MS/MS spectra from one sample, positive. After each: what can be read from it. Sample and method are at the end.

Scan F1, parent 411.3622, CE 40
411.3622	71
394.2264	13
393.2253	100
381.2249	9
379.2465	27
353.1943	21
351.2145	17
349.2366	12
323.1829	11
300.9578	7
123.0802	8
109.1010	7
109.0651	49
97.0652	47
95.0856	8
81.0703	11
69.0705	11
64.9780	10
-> Ion formula probably C29H47O+. The spectrum may be mixed. Elutes at 363 s.

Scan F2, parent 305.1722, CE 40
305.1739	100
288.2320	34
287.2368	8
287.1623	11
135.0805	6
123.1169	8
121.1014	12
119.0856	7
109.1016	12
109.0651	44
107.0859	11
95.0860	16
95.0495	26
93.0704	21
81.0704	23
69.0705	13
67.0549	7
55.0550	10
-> C16H26NaO4+; most likely C16H26O4 as [M+Na]+. No structure assigned. Confidence 0.77. The spectrum may be mixed. Elutes at 363 s.
Peak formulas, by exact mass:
  55.0550: C4H7+
  67.0549: C5H7+
  69.0705: C5H9+
  81.0704: C6H9+
  93.0704: C7H9+
  95.0495: C6H7O+
  95.0860: C7H11+
  107.0859: C8H11+
  109.0651: C7H9O+
  109.1016: C8H13+
  119.0856: C9H11+
  121.1014: C9H13+
  123.1169: C9H15+
  135.0805: C9H11O+
  287.1623: C16H24NaO3+
  305.1739: precursor

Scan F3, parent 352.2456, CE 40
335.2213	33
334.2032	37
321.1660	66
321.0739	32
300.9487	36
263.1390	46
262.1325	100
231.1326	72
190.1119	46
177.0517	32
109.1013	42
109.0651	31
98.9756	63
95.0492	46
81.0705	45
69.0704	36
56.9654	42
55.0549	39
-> By mass alone: 109.1013 C8H13+, 109.0651 C7H9O+, 95.0492 C6H7O+, 81.0705 C6H9+, 69.0704 C5H9+, 55.0549 C4H7+. Formula: undetermined. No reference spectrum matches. The spectrum may be mixed. Elutes at 363 s.

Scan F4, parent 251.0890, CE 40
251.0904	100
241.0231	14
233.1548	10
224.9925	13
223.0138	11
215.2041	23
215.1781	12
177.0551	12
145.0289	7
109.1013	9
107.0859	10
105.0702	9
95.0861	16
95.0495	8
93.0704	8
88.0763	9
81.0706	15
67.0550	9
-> Ion formula probably C11H16NaO5+. Another ion of the same compound would help confirm this. Confidence 0.75. The spectrum may be mixed. Elutes at 363 s.
Peak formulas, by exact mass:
  67.0550: C5H7+
  81.0706: C6H9+
  93.0704: C7H9+
  95.0495: C6H7O+
  95.0861: C7H11+
  105.0702: C8H9+
  107.0859: C8H11+
  109.1013: C8H13+
  145.0289: C9H5O2+
  177.0551: C10H9O3+
  251.0904: precursor

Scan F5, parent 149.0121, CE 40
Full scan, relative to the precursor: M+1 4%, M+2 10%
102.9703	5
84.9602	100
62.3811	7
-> Likely calcium adduct ion: CaC3H9O4+. Confidence 0.96. Elutes at 363 s.

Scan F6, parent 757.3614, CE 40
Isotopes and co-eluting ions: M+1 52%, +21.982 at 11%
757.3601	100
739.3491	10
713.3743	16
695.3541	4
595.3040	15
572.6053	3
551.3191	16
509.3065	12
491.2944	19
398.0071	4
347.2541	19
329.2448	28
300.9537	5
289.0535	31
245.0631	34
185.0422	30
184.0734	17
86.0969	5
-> Precursor loses CO2 to 713.3743. By mass alone: 86.0969 C5H12N+. Formula: undetermined. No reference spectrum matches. Elutes at 365 s.

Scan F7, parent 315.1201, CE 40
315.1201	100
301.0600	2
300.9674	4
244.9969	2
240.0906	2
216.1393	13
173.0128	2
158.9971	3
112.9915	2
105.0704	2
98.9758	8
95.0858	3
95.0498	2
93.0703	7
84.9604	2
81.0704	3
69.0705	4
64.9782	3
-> By mass alone: 105.0704 C8H9+, 95.0858 C7H11+, 95.0498 C6H7O+, 93.0703 C7H9+, 81.0704 C6H9+, 69.0705 C5H9+. Formula: undetermined. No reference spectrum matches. The spectrum may be mixed. Elutes at 364 s.

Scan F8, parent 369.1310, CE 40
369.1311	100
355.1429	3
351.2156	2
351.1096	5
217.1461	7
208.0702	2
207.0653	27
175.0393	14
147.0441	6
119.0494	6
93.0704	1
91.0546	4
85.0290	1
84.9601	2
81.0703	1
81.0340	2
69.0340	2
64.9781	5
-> Ion formula probably C19H22NaO6+. This spectrum alone may not be enough to confirm it. Confidence 0.78. The spectrum may be mixed. Elutes at 363 s.
Chance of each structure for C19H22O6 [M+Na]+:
  CCC(C)C(=O)OC1c2c(ccc3ccc(=O)oc23)OC(C)(C)C1O 0.06
  CC(C)CC(=O)OC1c2c(ccc3ccc(=O)oc23)OC(C)(C)C1O 0.03
  CCC(C)C(=O)OC1C(O)c2c(ccc3ccc(=O)oc23)OC1(C)C 0.03
  something else 0.88
Peak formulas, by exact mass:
  69.0340: C4H5O+
  81.0340: C5H5O+
  81.0703: C6H9+
  85.0290: C4H5O2+
  91.0546: C7H7+
  93.0704: C7H9+
  119.0494: C8H7O+
  147.0441: C9H7O2+
  175.0393: C10H7O3+
  207.0653: C11H11O4+
  369.1311: precursor

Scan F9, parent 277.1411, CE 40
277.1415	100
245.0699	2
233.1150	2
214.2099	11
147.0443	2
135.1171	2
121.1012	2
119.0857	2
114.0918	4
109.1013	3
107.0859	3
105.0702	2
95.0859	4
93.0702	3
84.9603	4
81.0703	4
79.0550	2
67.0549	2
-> C14H22NaO4+; most likely C14H22O4 as [M+Na]+. No structure assigned. This scan alone may not settle the call. Confidence 0.87. The spectrum may be mixed. Elutes at 364 s.
Peak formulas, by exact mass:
  67.0549: C5H7+
  79.0550: C6H7+
  81.0703: C6H9+
  93.0702: C7H9+
  95.0859: C7H11+
  105.0702: C8H9+
  107.0859: C8H11+
  109.1013: C8H13+
  119.0857: C9H11+
  121.1012: C9H13+
  135.1171: C10H15+
  147.0443: C9H7O2+
  233.1150: C12H18NaO3+
  277.1415: precursor

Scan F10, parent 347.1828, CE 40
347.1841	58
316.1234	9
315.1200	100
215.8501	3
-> Ion formula probably C18H28NaO5+. Another ion of the same compound would help confirm this. The spectrum may be mixed. Elutes at 365 s.

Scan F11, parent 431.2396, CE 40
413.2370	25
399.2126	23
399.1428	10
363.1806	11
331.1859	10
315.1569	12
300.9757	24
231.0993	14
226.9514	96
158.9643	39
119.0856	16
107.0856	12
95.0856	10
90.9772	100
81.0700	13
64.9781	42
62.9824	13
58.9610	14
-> By mass alone: 119.0856 C9H11+, 107.0856 C8H11+, 95.0856 C7H11+, 81.0700 C6H9+. Formula: undetermined. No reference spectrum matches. The spectrum may be mixed. Elutes at 364 s.

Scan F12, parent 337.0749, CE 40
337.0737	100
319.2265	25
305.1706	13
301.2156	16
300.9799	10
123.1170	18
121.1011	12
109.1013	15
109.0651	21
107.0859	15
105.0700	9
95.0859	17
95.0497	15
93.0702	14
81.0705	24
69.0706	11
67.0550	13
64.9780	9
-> By mass alone: 123.1170 C9H15+, 121.1011 C9H13+, 109.1013 C8H13+, 109.0651 C7H9O+, 107.0859 C8H11+, 105.0700 C8H9+, 95.0859 C7H11+, 95.0497 C6H7O+, 93.0702 C7H9+, 81.0705 C6H9+, 69.0706 C5H9+, 67.0550 C5H7+. Formula: undetermined. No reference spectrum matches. The spectrum may be mixed. Elutes at 366 s.

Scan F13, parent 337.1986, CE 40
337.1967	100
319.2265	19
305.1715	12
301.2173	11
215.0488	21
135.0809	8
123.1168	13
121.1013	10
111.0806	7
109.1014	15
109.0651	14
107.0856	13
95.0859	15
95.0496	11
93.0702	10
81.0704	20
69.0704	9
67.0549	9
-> By mass alone: 135.0809 C9H11O+, 123.1168 C9H15+, 121.1013 C9H13+, 109.1014 C8H13+, 109.0651 C7H9O+, 107.0856 C8H11+, 95.0859 C7H11+, 95.0496 C6H7O+, 93.0702 C7H9+, 81.0704 C6H9+, 69.0704 C5H9+, 67.0549 C5H7+. Formula: undetermined. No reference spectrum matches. The spectrum may be mixed. Elutes at 366 s.

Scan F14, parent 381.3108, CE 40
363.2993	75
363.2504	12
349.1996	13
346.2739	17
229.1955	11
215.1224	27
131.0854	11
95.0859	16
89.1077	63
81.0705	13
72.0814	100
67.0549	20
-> C22H41N2O3+; most likely C22H40N2O3 as [M+H]+. No structure assigned. Confidence 0.79. The spectrum may be mixed. Elutes at 366 s.
Chance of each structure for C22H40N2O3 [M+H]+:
  CCCCCC(O)C=CC1CCC(=O)C1CCCCC(=O)NCCCCN (in silico) 0.11
  something else 0.89
Peak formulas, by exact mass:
  67.0549: C5H7+
  72.0814: C4H10N+
  81.0705: C6H9+
  89.1077: C4H13N2+
  95.0859: C7H11+
  131.0854: C10H11+
  346.2739: C22H36NO2+

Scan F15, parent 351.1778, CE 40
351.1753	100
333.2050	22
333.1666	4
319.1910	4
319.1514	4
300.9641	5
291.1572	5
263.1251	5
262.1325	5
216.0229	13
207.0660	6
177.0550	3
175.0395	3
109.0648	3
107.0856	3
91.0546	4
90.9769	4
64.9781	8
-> Ion formula probably C17H28NaO6+. The spectrum may be mixed. Elutes at 365 s.

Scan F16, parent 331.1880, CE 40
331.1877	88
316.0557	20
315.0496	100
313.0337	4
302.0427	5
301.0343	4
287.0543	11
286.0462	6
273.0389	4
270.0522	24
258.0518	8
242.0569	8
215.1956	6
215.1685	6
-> Ion formula probably C18H28NaO4+. This scan alone may not settle the call. The spectrum may be mixed. Elutes at 362 s.

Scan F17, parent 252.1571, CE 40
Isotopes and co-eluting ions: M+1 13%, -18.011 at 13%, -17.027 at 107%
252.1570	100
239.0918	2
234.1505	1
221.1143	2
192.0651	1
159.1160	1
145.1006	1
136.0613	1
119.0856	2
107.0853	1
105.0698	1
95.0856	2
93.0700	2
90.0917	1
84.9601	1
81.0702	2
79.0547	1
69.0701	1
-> Ion formula probably C12H23NNaO3+. Another ion of the same compound would help confirm this. Confidence 0.76. Elutes at 365 s.
Peak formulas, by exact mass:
  69.0701: C5H9+
  79.0547: C6H7+
  81.0702: C6H9+
  90.0917: C4H12NO+
  93.0700: C7H9+
  95.0856: C7H11+
  105.0698: C8H9+
  107.0853: C8H11+
  119.0856: C9H11+
  145.1006: C11H13+
  252.1570: precursor

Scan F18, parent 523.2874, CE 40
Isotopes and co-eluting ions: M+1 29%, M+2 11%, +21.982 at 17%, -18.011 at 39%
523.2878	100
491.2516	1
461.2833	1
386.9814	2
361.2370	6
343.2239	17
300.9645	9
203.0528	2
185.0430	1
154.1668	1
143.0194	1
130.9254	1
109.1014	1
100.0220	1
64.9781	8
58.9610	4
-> Ion formula probably C26H44NaO9+. This scan alone may not settle the call. Confidence 0.76. Elutes at 365 s.
Peak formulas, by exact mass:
  109.1014: C8H13+
  143.0194: C2H7O7+
  185.0430: C6H10NaO5+
  203.0528: C6H12NaO6+
  343.2239: C20H32NaO3+
  361.2370: C20H34NaO4+
  523.2878: precursor

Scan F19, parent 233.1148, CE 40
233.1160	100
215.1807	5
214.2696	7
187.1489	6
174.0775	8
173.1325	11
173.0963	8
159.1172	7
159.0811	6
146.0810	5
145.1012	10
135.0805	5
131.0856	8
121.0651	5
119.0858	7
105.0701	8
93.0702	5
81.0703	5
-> C12H18NaO3+; most likely C12H18O3 as [M+Na]+. No structure assigned. Confidence 0.74. The spectrum may be mixed. Elutes at 364 s.
Peak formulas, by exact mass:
  81.0703: C6H9+
  93.0702: C7H9+
  105.0701: C8H9+
  119.0858: C9H11+
  121.0651: C8H9O+
  131.0856: C10H11+
  135.0805: C9H11O+
  145.1012: C11H13+
  159.0811: C11H11O+
  159.1172: C12H15+
  173.0963: C12H13O+
  233.1160: precursor

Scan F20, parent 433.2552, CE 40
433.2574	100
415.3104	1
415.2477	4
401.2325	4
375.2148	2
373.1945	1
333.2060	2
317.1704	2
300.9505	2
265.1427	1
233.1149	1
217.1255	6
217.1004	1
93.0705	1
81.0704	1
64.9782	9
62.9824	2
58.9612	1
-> Ion formula probably C23H38NaO6+. The spectrum may be mixed. Elutes at 365 s.

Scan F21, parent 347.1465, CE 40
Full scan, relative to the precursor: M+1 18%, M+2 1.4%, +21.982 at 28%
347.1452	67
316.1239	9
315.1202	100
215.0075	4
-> Precursor loses CH4O to 315.1202. Formula: undetermined. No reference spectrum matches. Elutes at 365 s.

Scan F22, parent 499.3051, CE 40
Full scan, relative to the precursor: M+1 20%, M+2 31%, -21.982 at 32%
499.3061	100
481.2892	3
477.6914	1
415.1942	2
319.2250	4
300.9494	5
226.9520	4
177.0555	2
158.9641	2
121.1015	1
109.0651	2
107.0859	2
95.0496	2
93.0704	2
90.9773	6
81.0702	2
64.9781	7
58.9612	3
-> By mass alone: 121.1015 C9H13+, 109.0651 C7H9O+, 107.0859 C8H11+, 95.0496 C6H7O+, 93.0704 C7H9+, 81.0702 C6H9+. Formula: undetermined. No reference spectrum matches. Elutes at 365 s.

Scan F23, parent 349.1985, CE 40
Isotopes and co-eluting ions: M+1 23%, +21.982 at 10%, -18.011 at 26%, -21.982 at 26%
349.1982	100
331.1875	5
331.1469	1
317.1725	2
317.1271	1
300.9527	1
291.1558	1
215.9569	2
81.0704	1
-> Ion formula probably C18H30NaO5+. Confidence 0.53. Elutes at 363 s.
Peak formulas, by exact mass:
  81.0704: C6H9+
  317.1725: C17H26NaO4+
  331.1875: C18H28NaO4+
  349.1982: precursor

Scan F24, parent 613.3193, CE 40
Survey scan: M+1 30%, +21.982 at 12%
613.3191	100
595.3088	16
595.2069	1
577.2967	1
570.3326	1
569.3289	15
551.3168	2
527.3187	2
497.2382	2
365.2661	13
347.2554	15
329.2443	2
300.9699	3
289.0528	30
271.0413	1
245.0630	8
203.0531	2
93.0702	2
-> C29H50NaO12+; most likely C29H50O12 as [M+Na]+. No structure assigned. Confidence 0.79. Elutes at 363 s.
Peak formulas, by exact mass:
  93.0702: C7H9+
  203.0531: C6H12NaO6+
  245.0630: C8H14NaO7+
  289.0528: C9H14NaO9+
  347.2554: C20H36NaO3+
  365.2661: C20H38NaO4+
  497.2382: C23H38NaO10+
  527.3187: C26H48NaO9+
  569.3289: C28H50NaO10+
  595.3088: C29H48NaO11+
  613.3191: precursor

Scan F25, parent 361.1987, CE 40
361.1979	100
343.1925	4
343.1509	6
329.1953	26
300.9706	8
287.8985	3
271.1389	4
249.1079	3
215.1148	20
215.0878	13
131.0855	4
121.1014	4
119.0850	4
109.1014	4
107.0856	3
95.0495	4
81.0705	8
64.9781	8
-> Ion formula probably C19H30NaO5+. Another ion of the same compound would help confirm this. The spectrum may be mixed. Elutes at 364 s.

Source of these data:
Organism: Triticum aestivum
Instrument: Thermo Q Exactive HF-X Orbitrap
Strain: Zhengmai 7698
Method: positive polarity, C18
Material: grain
Extract: 80% methanol
This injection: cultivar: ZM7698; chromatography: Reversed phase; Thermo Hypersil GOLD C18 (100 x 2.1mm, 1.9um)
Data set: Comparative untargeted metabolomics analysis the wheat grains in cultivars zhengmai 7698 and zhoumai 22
